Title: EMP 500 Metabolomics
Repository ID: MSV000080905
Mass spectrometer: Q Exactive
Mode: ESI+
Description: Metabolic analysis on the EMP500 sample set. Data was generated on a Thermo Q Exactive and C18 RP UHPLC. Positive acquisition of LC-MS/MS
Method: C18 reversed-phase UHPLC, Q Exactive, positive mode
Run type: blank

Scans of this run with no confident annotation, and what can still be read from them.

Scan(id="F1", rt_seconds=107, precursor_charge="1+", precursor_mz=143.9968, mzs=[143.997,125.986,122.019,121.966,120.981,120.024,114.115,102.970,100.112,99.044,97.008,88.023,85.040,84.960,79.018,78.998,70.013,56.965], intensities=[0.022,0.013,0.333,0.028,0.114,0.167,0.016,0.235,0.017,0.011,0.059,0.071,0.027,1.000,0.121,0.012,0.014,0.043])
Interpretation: Reads as inorganic or metal-containing ion. This scan alone may not settle the call. Confidence 0.78.

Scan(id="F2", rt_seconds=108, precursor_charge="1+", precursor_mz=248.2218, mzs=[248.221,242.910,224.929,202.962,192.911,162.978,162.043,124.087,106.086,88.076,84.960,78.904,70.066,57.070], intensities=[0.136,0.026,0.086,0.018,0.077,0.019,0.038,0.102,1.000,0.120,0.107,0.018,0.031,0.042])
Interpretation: Fragment formulas: 106.086 C4H12NO2+, 88.076 C4H10NO+. Ion C13H30NO3+, likely [M+H]+ of C13H29NO3; structure open. Confidence 0.82.

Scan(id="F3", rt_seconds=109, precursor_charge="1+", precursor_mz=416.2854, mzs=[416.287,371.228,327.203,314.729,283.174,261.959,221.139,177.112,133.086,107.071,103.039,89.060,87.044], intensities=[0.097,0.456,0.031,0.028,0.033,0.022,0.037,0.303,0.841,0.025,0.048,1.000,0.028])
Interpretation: Losses from the precursor: C2H7N to 371.228. Fragments: 371.228 C16H35O9+, 177.112 C8H17O4+, 133.086 C6H13O3+, 89.060 C4H9O2+. Ion C18H42NO9+, likely [M+NH4]+ of C18H38O9; structure open. Confidence 0.84.
Possible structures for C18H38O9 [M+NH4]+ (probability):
- 0.41 3,6,9,12,15,18,21,24-octaoxahexacosan-1-ol, CCOCCOCCOCCOCCOCCOCCOCCOCCO
- 0.59 something else
